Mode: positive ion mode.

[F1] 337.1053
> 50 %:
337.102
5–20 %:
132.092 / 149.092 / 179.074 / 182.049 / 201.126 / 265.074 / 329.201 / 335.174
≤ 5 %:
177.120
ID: Tentative composition C18H18NaO5+. Another ion of the same compound would help confirm this. Elutes at 220 s.

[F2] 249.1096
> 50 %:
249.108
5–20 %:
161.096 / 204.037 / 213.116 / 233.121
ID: Tentative composition C12H18NaO4+. Elutes at 221 s.

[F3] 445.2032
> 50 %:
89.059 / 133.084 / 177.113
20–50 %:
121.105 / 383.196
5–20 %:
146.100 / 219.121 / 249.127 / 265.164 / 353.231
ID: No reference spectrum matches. Formula: undetermined. Fragments with one fitting formula: 89.059 C4H9O2+. Often a marker: 89.059 (polyethylene glycol unit); isomers are possible. Elutes at 222 s.

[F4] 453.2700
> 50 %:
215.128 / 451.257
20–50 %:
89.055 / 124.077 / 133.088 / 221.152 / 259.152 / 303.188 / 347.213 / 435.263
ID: Tentative composition C21H41O10+. A better scan would help confirm this. Elutes at 223 s.

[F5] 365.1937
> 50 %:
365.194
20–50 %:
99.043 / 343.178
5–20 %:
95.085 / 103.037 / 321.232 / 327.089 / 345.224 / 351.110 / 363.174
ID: Tentative composition C20H29O6+. A better scan would help confirm this. Elutes at 224 s.

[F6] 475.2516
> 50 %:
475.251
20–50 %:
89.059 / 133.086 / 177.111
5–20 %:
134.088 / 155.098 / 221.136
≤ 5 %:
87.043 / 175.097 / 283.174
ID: Likely formula C21H40O10 ([M+Na]+, ion C21H40NaO10+). Another ion of the same compound would help confirm this. Elutes at 224 s.

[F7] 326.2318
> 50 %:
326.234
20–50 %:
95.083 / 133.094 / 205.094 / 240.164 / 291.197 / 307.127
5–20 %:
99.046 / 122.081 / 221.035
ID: Tentative composition C18H32NO4+. Much of the strong signal is not assigned to this ion. Elutes at 225 s.

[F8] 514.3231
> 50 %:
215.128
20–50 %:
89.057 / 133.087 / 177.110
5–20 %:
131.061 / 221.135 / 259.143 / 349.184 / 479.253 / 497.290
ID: Likely formula C23H44O11 ([M+NH4]+, ion C23H48NO11+). A better scan would help confirm this. Elutes at 228 s.
Chance of each structure for C23H44O11 [M+NH4]+: O=C(O)CCCCCCCC(=O)OCCOCCOCCOCCOCCOCCOCCO (in silico), p=15%; other, p=85%

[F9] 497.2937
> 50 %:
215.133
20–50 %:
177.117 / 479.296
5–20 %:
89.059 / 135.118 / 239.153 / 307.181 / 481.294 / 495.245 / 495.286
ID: Tentative composition C23H45O11+. A better scan would help confirm this. Much of the strong signal is not assigned to this ion. Elutes at 228 s.

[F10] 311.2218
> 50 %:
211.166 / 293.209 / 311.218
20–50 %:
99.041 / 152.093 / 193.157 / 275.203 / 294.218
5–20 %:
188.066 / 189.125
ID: Main product ions: 293.209 C18H29O3+, 193.157 C13H21O+. Tentative composition C18H31O4+. Much of the strong signal is not assigned to this ion. Elutes at 229 s.

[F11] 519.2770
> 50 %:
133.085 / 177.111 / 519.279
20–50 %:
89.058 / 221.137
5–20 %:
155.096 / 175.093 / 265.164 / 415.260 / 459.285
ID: Tentative composition C25H43O11+. Elutes at 229 s.
Chance of each structure for C25H42O11 [M+H]+: O=Cc1ccc(OCCOCCOCCOCCOCCOCCOCCOCCOCCO)cc1, p=13%; other, p=87%

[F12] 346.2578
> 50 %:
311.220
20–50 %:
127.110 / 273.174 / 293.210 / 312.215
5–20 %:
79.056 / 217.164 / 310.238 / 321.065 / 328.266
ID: Fragments: 312.215 C17H30NO4+, 311.220 C18H31O4+. Tentative composition C18H36NO5+. Elutes at 229 s.

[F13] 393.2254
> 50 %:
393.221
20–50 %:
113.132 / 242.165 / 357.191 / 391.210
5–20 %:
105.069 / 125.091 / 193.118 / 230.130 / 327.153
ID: Tentative composition C20H34NaO6+. A better scan would help confirm this. Elutes at 230 s.

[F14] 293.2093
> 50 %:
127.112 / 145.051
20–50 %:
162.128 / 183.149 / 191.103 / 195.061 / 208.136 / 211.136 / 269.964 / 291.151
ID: Tentative composition C18H29O3+. A better scan would help confirm this. Much of the strong signal is not assigned to this ion. Elutes at 231 s.

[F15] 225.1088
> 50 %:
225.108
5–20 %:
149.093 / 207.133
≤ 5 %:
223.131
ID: Composition C10H18NaO4+; not identified further. Another ion of the same compound would help confirm this. Elutes at 233 s.

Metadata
Source: Homo sapiens
Mass spectrometer: maXis
Preparation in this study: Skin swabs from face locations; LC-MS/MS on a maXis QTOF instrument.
Treatment: Colgate facial cleanser
Time: day 1, 4 hours after first use
Material: facial skin swab
Title: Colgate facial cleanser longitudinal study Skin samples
